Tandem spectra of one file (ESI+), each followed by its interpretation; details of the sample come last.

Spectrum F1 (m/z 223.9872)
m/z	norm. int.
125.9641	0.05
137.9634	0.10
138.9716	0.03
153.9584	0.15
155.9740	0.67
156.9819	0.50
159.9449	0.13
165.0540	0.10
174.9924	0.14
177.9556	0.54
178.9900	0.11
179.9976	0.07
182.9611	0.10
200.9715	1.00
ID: Likely inorganic or metal-containing ion. (p = 0.80). Retention time: 25.1 min.

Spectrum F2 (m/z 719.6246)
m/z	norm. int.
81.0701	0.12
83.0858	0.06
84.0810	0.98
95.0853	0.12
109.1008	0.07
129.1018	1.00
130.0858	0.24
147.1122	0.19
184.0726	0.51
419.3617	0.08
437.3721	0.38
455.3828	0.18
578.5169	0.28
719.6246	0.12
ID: Fragments with one fitting formula: 147.1122 C6H15N2O2+, 109.1008 C8H13+, 95.0853 C7H11+, 84.0810 C5H10N+, 83.0858 C6H11+, 81.0701 C6H9+. Commonly read as 84.0810 (lysine or pipecolate immonium), though other structures fit. Retention time: 25.1 min.

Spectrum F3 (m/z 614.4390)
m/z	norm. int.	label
82.0266	0.24	C2H5NNaO+
104.9616	0.34	H2NaO3S+
115.0865	0.17
262.2135	0.21	C15H29NNaO+
280.2237	1.00	C15H31NNaO2+
339.1947	0.43	C17H32NaO3S+
356.2214	0.92	C17H35NNaO3S+
360.2155	0.07
374.2316	0.85	C17H37NNaO4S+
398.2307	0.59
516.4736	0.62	C32H63NNaO2+ loss of H2O4S
578.4204	0.24
596.4280	0.53
614.4357	0.21	C32H65NNaO6S+ precursor
ID: Tentative composition C32H65NNaO6S+. (p = 0.54). Retention time: 25.1 min.
Ranked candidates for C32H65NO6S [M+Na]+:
- CC(C)CCCCCCCCCCCC(O)C(CS(=O)(=O)O)NC(=O)C(O)CCCCCCCCCCC(C)C, p=19%
- other, p=81%

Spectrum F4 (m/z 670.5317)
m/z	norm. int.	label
60.0449	0.10	C2H6NO+
88.0393	0.09	C3H6NO2+
106.0497	0.50	C3H8NO3+
145.0601	1.00	C5H9N2O3+
223.2048	0.18	C15H27O+
237.2205	0.78	C16H29O+
266.2467	0.42	C17H32NO+
280.2262	0.30	C17H30NO2+
294.2410	0.68
312.2530	0.17	C18H34NO3+
381.2746	0.30	C21H37N2O4+
399.2829	0.16
513.3474	0.42
569.4127	0.38	C31H57N2O7+
ID: [M+NH4]+ of C37H68N2O7; a weak lead is CCCCCCCCC=CCCCCCCCCCC(=O)OC(CCCCC)CCCCCC(=O)NCC(=O)NC(CO)C(=O)O or something close to it. (p = 0.53). Retention time: 25.2 min.

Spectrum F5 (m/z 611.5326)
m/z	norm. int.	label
70.0655	0.27	C4H8N+
76.0395	0.07	C2H6NO2+
106.0499	0.11	C3H8NO3+
109.1010	0.06	C8H13+
115.0864	1.00	C5H11N2O+
145.0602	0.19	C5H9N2O3+
223.2050	0.10	C15H27O+
252.2307	0.16	C16H30NO+
280.2255	0.10	C17H30NO2+
333.2882	0.08	C21H37N2O+
351.2992	0.21	C21H39N2O2+
352.2840	0.07	C21H38NO3+
367.2582	0.08
369.3093	0.11	C21H41N2O3+
ID: [M+H]+ of C36H70N2O5; a weak lead is 5-amino-2-(9-undecanoyloxyicosanoylamino)pentanoic acid, CCCCCCCCCCCC(CCCCCCCC(=O)NC(CCCN)C(=O)O)OC(=O)CCCCCCCCCC or something close to it. (p = 0.52). Retention time: 25.2 min.

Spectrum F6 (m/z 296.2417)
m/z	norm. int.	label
59.0497	1.00	C3H7O+
81.0701	0.06	C6H9+
89.0600	0.05	C4H9O2+
95.0858	0.04	C7H11+
114.1281	0.06
117.0907	0.61	C6H13O2+
145.1217	0.04
175.1320	0.06
185.0103	0.04
203.0217	0.08
210.1365	0.04
225.0413	0.04
251.1845	0.18	C12H27O5+ loss of C2H7N
278.2476	0.08
ID: Tentative composition C14H34NO5+. (p = 0.71). Retention time: 25.2 min.
Ranked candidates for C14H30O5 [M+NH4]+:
- CCOCC(C)OCC(C)OCC(C)OCC(C)O, p=27%
- 2-[2-[2-(2-ethoxypropoxy)propoxy]propoxy]propan-1-ol, CCOC(C)COC(C)COC(C)COC(C)CO, p=8%
- CCOCCCOCCCOCCCOCCCO (in silico), p=3%
- other, p=62%

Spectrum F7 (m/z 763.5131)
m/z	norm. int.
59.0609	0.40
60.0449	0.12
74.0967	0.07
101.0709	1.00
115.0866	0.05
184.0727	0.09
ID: Fragments with one fitting formula: 101.0709 C4H9N2O+, 74.0967 C4H12N+, 60.0449 C2H6NO+, 59.0609 C2H7N2+. Retention time: 25.2 min.

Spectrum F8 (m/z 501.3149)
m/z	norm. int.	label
57.0705	0.03
67.9863	0.04
106.0498	0.12	C3H8NO3+
145.0601	0.77	C5H9N2O3+
163.0714	0.03
237.2205	1.00	C16H29O+
245.1413	0.03
266.2472	0.29	C17H32NO+
294.2408	0.35
361.9388	0.03
363.2610	0.04
381.2726	0.33
399.2844	0.06	C21H39N2O5+
457.1303	0.03
ID: Likely formula C25H44N2O8 ([M+H]+, ion C25H45N2O8+). (p = 0.75). Retention time: 25.3 min.

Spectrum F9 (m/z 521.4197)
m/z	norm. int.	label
57.0704	0.42	C4H9+
67.0547	0.44	C5H7+
69.0703	0.54	C5H9+
71.0859	0.32	C5H11+
81.0701	0.84	C6H9+
83.0858	0.47	C6H11+
85.1013	0.21	C6H13+
95.0856	1.00	C7H11+
97.1012	0.35	C7H13+
109.1011	0.43	C8H13+
121.1010	0.31	C9H13+
123.1164	0.29	C9H15+
135.1163	0.26	C10H15+
237.2204	0.24	C16H29O+
ID: Tentative composition C32H57O5+. Retention time: 25.3 min.

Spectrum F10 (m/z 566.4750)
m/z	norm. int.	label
57.0704	0.08	C4H9+
69.0703	0.08	C5H9+
76.0396	1.00	C2H6NO2+
81.0700	0.12	C6H9+
83.0858	0.11	C6H11+
95.0855	0.15	C7H11+
109.1010	0.14	C8H13+
121.1014	0.10	C9H13+
123.1164	0.09	C9H15+
135.1163	0.11	C10H15+
231.2097	0.08	C17H27+
310.3062	0.11
311.3116	0.10
326.2679	0.09	C19H36NO3+
ID: [M+H]+ of C34H63NO5; a weak lead is CCCCCC=CCCCCCCCC(=O)OC(CCCCCCCC)CCCCCCCC(=O)NCC(=O)O or something close to it. Class: Carboxylic acids and derivatives. (p = 0.51). Retention time: 25.3 min.
Ranked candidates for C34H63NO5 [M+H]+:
- CC(C)CCCCCCCC=CCCC(=O)OC(CCCCCCCCCCCC(C)C)CC(=O)NCC(=O)O, p=21%
- CCCCCC=CCCCCCCCC(=O)OC(CCCCCCCC)CCCCCCCC(=O)NCC(=O)O, p=7%
- 2-[8-[(Z)-hexadec-9-enoyl]oxyhexadecanoylamino]acetic acid, CCCCCCC=CCCCCCCCC(=O)OC(CCCCCCCC)CCCCCCC(=O)NCC(=O)O, p=3%
- other, p=69%

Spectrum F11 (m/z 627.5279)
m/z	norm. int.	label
70.0655	0.23	C4H8N+
106.0496	0.09	C3H8NO3+
115.0864	1.00	C5H11N2O+
116.0705	0.07	C5H10NO2+
116.0900	0.04
133.0968	0.04
145.0601	0.13	C5H9N2O3+
237.2206	0.10	C16H29O+
238.2240	0.09
267.2501	0.04
333.2889	0.06	C21H37N2O+
351.2990	0.14	C21H39N2O2+
352.2835	0.09	C21H38NO3+
369.3067	0.06
ID: Likely formula C36H70N2O6 ([M+H]+, ion C36H71N2O6+). (p = 0.88). Retention time: 25.3 min.

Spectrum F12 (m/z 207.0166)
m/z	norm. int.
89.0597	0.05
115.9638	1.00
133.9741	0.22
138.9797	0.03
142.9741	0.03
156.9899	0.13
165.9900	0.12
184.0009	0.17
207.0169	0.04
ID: Likely inorganic or metal-containing ion. (p = 0.80). Retention time: 25.4 min.

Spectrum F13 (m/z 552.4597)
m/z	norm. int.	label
57.0704	0.20	C4H9+
76.0396	1.00	C2H6NO2+
81.0701	0.26	C6H9+
83.0857	0.16	C6H11+
95.0856	0.29	C7H11+
97.1012	0.21	C7H13+
109.1011	0.22	C8H13+
217.1940	0.15	C16H25+
237.2208	0.15	C16H29O+
312.2507	0.18
384.1425	0.26
439.2000	0.18
440.2049	0.65
496.2672	0.81
ID: Likely formula C33H61NO5 ([M+H]+, ion C33H62NO5+). (p = 0.95). Retention time: 25.4 min.
Ranked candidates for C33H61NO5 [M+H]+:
- CC(C)CCCCCCCC=CCCC(=O)OC(CCCCCCCCCCC(C)C)CC(=O)NCC(=O)O, p=18%
- 2-[8-[(Z)-pentadec-9-enoyl]oxyhexadecanoylamino]acetic acid, CCCCCC=CCCCCCCCC(=O)OC(CCCCCCCC)CCCCCCC(=O)NCC(=O)O, p=6%
- 2-[8-[(Z)-hexadec-9-enoyl]oxypentadecanoylamino]acetic acid, CCCCCCC=CCCCCCCCC(=O)OC(CCCCCCC)CCCCCCC(=O)NCC(=O)O, p=3%
- other, p=73%

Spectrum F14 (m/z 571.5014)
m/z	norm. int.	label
57.0704	0.12	C4H9+
67.0715	0.30
70.0655	0.24	C4H8N+
76.0396	0.85	C2H6NO2+
109.1010	0.09	C8H13+
115.0864	1.00	C5H11N2O+
135.1166	0.10	C10H15+
199.1325	0.10	C11H19O3+
223.2045	0.24	C15H27O+
277.1809	0.10
298.2365	0.36	C17H32NO3+
365.3141	0.24
366.3016	0.10
383.3251	0.11	C22H43N2O3+
ID: [M+NH4]+ of C33H63NO5; a weak lead is CCCCCCCCCCCCCC(=O)OC(CCCCCCCCCCCC(C)C)CC(=O)NCC(=O)O or something close to it. This scan alone may not settle the call. (p = 0.51). Retention time: 25.4 min.

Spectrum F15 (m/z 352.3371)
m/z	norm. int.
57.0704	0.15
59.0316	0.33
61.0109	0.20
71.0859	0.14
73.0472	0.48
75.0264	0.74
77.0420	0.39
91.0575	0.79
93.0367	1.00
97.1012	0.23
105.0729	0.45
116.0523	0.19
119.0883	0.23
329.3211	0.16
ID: Fragments with one fitting formula: 97.1012 C7H13+, 71.0859 C5H11+, 57.0704 C4H9+. Retention time: 25.4 min.

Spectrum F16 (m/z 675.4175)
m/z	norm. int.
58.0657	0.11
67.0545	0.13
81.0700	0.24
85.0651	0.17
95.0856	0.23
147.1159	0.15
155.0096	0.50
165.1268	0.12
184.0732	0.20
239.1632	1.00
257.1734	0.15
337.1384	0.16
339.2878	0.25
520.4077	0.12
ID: Fragments with one fitting formula: 95.0856 C7H11+, 85.0651 C5H9O+, 81.0700 C6H9+, 67.0545 C5H7+, 58.0657 C3H8N+. Retention time: 25.4 min.

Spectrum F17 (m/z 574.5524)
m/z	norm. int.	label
81.0700	0.03
83.0857	0.03
95.0856	0.04
109.1010	0.04
124.0059	0.10
264.2668	0.08
306.3141	0.12	C21H40N+
318.3140	1.00	C22H40N+
320.2237	0.06
334.2393	0.48
336.3246	0.15	C22H42NO+
352.2500	0.21
376.2490	0.03
556.4371	0.11
ID: Tentatively the lipid Cer 38:2;O2 (C38H73NO3, [M+H-H2O]+). (p = 0.68). Retention time: 25.4 min.

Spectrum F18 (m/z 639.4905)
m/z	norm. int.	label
60.0449	0.16	C2H6NO+
81.0701	0.14	C6H9+
84.0809	0.29	C5H10N+
95.0856	0.13	C7H11+
106.0498	0.45	C3H8NO3+
115.0864	0.38	C5H11N2O+
129.1016	0.30	C6H13N2O+
145.0601	1.00	C5H9N2O3+
223.2050	0.19	C15H27O+
249.2205	0.25	C17H29O+
264.2314	0.16	C17H30NO+
266.2462	0.13
278.2468	0.33	C18H32NO+
306.2417	0.15	C19H32NO2+
ID: Likely formula C36H66N2O7 ([M+H]+, ion C36H67N2O7+). (p = 0.99). Retention time: 25.4 min.
Ranked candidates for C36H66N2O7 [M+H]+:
- CCCCCCCC=CC(CCCCCCC(=O)NCC(=O)NC(CO)C(=O)O)OC(=O)CCCCCCCCCCCCC, p=13%
- CC(C)CCCCCCCC=CCCC(=O)OC(CCCCCCCCCCC(C)C)CC(=O)NCC(=O)NC(CO)C(=O)O, p=7%
- other, p=80%

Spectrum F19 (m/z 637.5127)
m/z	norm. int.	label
81.0701	0.20	C6H9+
84.0811	0.30	C5H10N+
90.0550	0.20	C3H8NO2+
95.0856	0.18	C7H11+
129.1018	0.40	C6H13N2O+
145.0599	0.41	C5H9N2O3+
147.0758	0.24	C5H11N2O3+
251.2359	0.26	C17H31O+
280.2622	0.60	C18H34NO+
308.2571	0.28	C19H34NO2+
326.2665	0.22
334.2393	1.00	C23H30N2+•
352.2502	0.98
496.4409	0.21
ID: Likely formula C37H68N2O6 ([M+H]+, ion C37H69N2O6+). This scan alone may not settle the call. (p = 0.71). Retention time: 25.4 min.

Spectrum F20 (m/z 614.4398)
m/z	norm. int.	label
74.0966	0.19	C4H12N+
82.0265	0.21	C2H5NNaO+
104.9615	0.30	H2NaO3S+
115.0864	0.12
262.2121	0.23
280.2231	1.00	C15H31NNaO2+
339.1948	0.39	C17H32NaO3S+
356.2212	0.78	C17H35NNaO3S+
374.2320	0.85	C17H37NNaO4S+
398.2319	0.55	C19H37NNaO4S+
516.4739	0.55	C32H63NNaO2+ loss of H2O4S
578.4176	0.18
596.4305	0.55	C32H63NNaO5S+ loss of H2O
614.4388	0.23	C32H65NNaO6S+ precursor
ID: Tentative composition C32H65NNaO6S+. (p = 0.54). Retention time: 25.5 min.
Ranked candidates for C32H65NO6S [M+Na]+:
- CC(C)CCCCCCCCCCCC(O)C(CS(=O)(=O)O)NC(=O)C(O)CCCCCCCCCCC(C)C, p=19%
- other, p=81%

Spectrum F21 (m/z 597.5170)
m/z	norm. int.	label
70.0655	0.26	C4H8N+
74.0967	0.05	C4H12N+
115.0864	1.00	C5H11N2O+
116.0701	0.07	C5H10NO2+
130.0494	0.04	C5H8NO3+
159.0757	0.04
319.2734	0.04	C20H35N2O+
333.2881	0.06
337.2830	0.10
338.2672	0.04	C20H36NO3+
351.2990	0.13	C21H39N2O2+
352.2824	0.05
355.2934	0.07
369.3093	0.07	C21H41N2O3+
ID: Likely formula C35H68N2O5 ([M+H]+, ion C35H69N2O5+). (p = 0.99). Retention time: 25.5 min.
Ranked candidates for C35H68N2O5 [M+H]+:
- CCCCCCCCCCCCC(CC(=O)NC(CCCN)C(=O)O)OC(=O)CCCCCCCCCCCC(C)C (in silico), p=10%
- CC(C)CCCCCCCCCCCC(=O)OC(CCCCCCCCCC(C)C)CC(=O)NC(CCCN)C(=O)O (in silico), p=5%
- CCCCCCCCCCCCCCC(=O)OC(CCCCCCC)CCCCCCC(=O)NC(CCCN)C(=O)O, p=3%
- 5-amino-2-(9-undecanoyloxynonadecanoylamino)pentanoic acid, CCCCCCCCCCC(=O)OC(CCCCCCCCCC)CCCCCCCC(=O)NC(CCCN)C(=O)O, p=3%
- other, p=79%

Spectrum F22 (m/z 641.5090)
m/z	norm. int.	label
70.0655	0.19	C4H8N+
115.0864	1.00	C5H11N2O+
116.0704	0.07	C5H10NO2+
133.0967	0.04	C5H13N2O2+
141.0653	0.02
145.0603	0.02
159.0758	0.04
237.2204	0.03
347.3041	0.09	C22H39N2O+
365.3146	0.20	C22H41N2O2+
366.2985	0.14	C22H40NO3+
383.3250	0.09	C22H43N2O3+
ID: [M+H]+ of C36H68N2O7; a weak lead is Topostin D (D640), CCCCCCCCCCCCCC(CC(=O)NCC(=O)NC(CO)C(=O)O)OC(=O)CCCCCCCCCCCC(C)C or something close to it. (p = 0.51). Retention time: 25.5 min.

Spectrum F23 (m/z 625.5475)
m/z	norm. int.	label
70.0655	0.27	C4H8N+
106.0498	0.18	C3H8NO3+
115.0864	1.00	C5H11N2O+
116.0703	0.07	C5H10NO2+
145.0601	0.38	C5H9N2O3+
223.2045	0.09	C15H27O+
237.2203	0.38	C16H29O+
266.2466	0.16	C17H32NO+
294.2417	0.11	C18H32NO2+
347.3038	0.08
365.3147	0.16	C22H41N2O2+
366.2986	0.08	C22H40NO3+
381.2725	0.11
383.3256	0.10	C22H43N2O3+
ID: Likely formula C37H72N2O5 ([M+H]+, ion C37H73N2O5+). (p = 0.94). Retention time: 25.5 min.
Ranked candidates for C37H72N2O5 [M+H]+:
- Ornithine-containing lipid, CC(C)CCCCCCCCCCCC(=O)OC(CCCCCCCCCCCC(C)C)CC(=O)NC(CCCN)C(=O)O, p=15%
- CCCCCCCCCCCCCCC(CC(=O)NC(CCCN)C(=O)O)OC(=O)CCCCCCCCCCCC(C)C (in silico), p=6%
- CCCCCCCCCCCCCCC(=O)OC(CCCCCCCCCCCCCC)CC(=O)NC(CCCN)C(=O)O (in silico), p=3%
- other, p=76%

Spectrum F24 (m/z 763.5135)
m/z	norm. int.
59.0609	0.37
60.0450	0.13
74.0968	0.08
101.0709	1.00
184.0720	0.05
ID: Fragments with one fitting formula: 101.0709 C4H9N2O+, 74.0968 C4H12N+, 60.0450 C2H6NO+, 59.0609 C2H7N2+. Retention time: 25.6 min.

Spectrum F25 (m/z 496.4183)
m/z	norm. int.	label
57.0704	0.33	C4H9+
69.0704	0.05	C5H9+
71.0860	0.31	C5H11+
76.0397	0.08
85.1014	0.08	C6H13+
89.0598	1.00
97.1013	0.09	C7H13+
129.8757	0.05
133.0854	0.48
177.1121	0.06
383.1395	0.07
384.1407	0.18
439.2019	0.05
440.2057	0.36
ID: [M+NH4]+ of C26H54O7; a weak lead is 3,6,9,12,15,18-Hexaoxadotriacontan-1-ol, CCCCCCCCCCCCCCOCCOCCOCCOCCOCCOCCO or something close to it. Class: Organooxygen compounds. (p = 0.52). Retention time: 25.6 min.
Ranked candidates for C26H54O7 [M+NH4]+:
- 3,6,9,12,15,18-Hexaoxadotriacontan-1-ol, CCCCCCCCCCCCCCOCCOCCOCCOCCOCCOCCO, p=47%
- other, p=53%

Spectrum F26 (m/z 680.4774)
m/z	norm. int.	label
66.8866	0.13
81.0702	0.10	C6H9+
95.0855	0.11	C7H11+
97.1013	0.13	C7H13+
109.1012	0.06	C8H13+
115.0866	0.15
299.2570	0.09
327.2514	0.25
341.2675	0.88
439.2003	0.14
495.2638	1.00	C30H40O4P+
512.2440	0.14
551.3268	0.65	C34H48O4P+
607.3886	0.20	C38H56O4P+ loss of C4H11N
ID: [M+NH4]+ of C42H63O4P; a weak lead is Tris(2,4-di-tert-butylphenyl)phosphate, CC(C)(C)c1ccc(OP(=O)(Oc2ccc(C(C)(C)C)cc2C(C)(C)C)Oc2ccc(C(C)(C)C)cc2C(C)(C)C)c(C(C)(C)C)c1 or something close to it. (p = 0.57). Retention time: 25.7 min.
Ranked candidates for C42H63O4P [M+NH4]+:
- Tris(2,4-di-tert-butylphenyl)phosphate, CC(C)(C)c1ccc(OP(=O)(Oc2ccc(C(C)(C)C)cc2C(C)(C)C)Oc2ccc(C(C)(C)C)cc2C(C)(C)C)c(C(C)(C)C)c1, p=35%
- tris(3,5-ditert-butylphenyl) phosphate, CC(C)(C)c1cc(OP(=O)(Oc2cc(C(C)(C)C)cc(C(C)(C)C)c2)Oc2cc(C(C)(C)C)cc(C(C)(C)C)c2)cc(C(C)(C)C)c1, p=4%
- other, p=61%

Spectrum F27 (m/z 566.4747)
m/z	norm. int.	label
57.0704	0.09	C4H9+
76.0396	1.00	C2H6NO2+
81.0700	0.15	C6H9+
83.0857	0.10	C6H11+
95.0855	0.15	C7H11+
97.1011	0.12	C7H13+
109.1008	0.17	C8H13+
121.1008	0.10	C9H13+
135.1161	0.11	C10H15+
249.2202	0.11	C17H29O+
282.2758	0.12
310.3088	0.10	C20H40NO+
326.2669	0.09
425.3249	0.14	C25H45O5+
ID: [M+H]+ of C34H63NO5; a weak lead is CCCCCC=CCCCCCCCC(=O)OC(CCCCCCCC)CCCCCCCC(=O)NCC(=O)O or something close to it. (p = 0.51). Retention time: 25.7 min.
Ranked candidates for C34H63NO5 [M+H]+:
- CC(C)CCCCCCCC=CCCC(=O)OC(CCCCCCCCCCCC(C)C)CC(=O)NCC(=O)O, p=21%
- CCCCCC=CCCCCCCCC(=O)OC(CCCCCCCC)CCCCCCCC(=O)NCC(=O)O, p=7%
- 2-[8-[(Z)-hexadec-9-enoyl]oxyhexadecanoylamino]acetic acid, CCCCCCC=CCCCCCCCC(=O)OC(CCCCCCCC)CCCCCCC(=O)NCC(=O)O, p=3%
- other, p=69%

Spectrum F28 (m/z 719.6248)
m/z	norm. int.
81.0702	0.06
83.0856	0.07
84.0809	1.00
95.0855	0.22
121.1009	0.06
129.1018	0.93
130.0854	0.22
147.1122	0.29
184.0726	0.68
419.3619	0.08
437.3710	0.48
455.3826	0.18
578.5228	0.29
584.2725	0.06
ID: Fragments with one fitting formula: 147.1122 C6H15N2O2+, 121.1009 C9H13+, 95.0855 C7H11+, 84.0809 C5H10N+, 83.0856 C6H11+, 81.0702 C6H9+. Commonly read as 84.0809 (lysine or pipecolate immonium), though other structures fit. Retention time: 25.7 min.

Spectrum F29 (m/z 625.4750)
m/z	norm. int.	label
70.0655	0.26	C4H8N+
106.0498	0.11	C3H8NO3+
115.0863	1.00	C5H11N2O+
116.0703	0.08	C5H10NO2+
145.0601	0.23	C5H9N2O3+
223.2048	0.06	C15H27O+
237.2202	0.22	C16H29O+
266.2464	0.11	C17H32NO+
294.2416	0.06	C18H32NO2+
347.3039	0.07	C22H39N2O+
365.3144	0.15	C22H41N2O2+
366.2989	0.07	C22H40NO3+
381.2727	0.06	C21H37N2O4+
383.3259	0.07	C22H43N2O3+
ID: [M+H]+ of C35H64N2O7; a weak lead is CCCCC=CCCCCCCCC(=O)OC(CCCCCCCC)CCCCCCC(=O)NCC(=O)NC(CO)C(=O)O or something close to it. (p = 0.51). Retention time: 25.7 min.
Ranked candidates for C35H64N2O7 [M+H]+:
- CCCCC=CCCCCCCCC(=O)OC(CCCCCCCC)CCCCCCC(=O)NCC(=O)NC(CO)C(=O)O, p=15%
- CCCCCC=CCCCCCCCC(=O)OC(CCCCCCC)CCCCCCC(=O)NCC(=O)NC(CO)C(=O)O, p=4%
- CC(C)CCCCCCCC=CCCC(=O)OC(CCCCCCCCCC(C)C)CC(=O)NCC(=O)NC(CO)C(=O)O (in silico), p=3%
- other, p=78%

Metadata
Organism: Lentibacter algarum
Instrument: Q Exactive Plus
Preparation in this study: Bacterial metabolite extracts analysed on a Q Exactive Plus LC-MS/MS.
Material: bacterial metabolite extract
Setting: Wadden Sea isolate
Project: microbeMASST submission MPI Bremen
MassIVE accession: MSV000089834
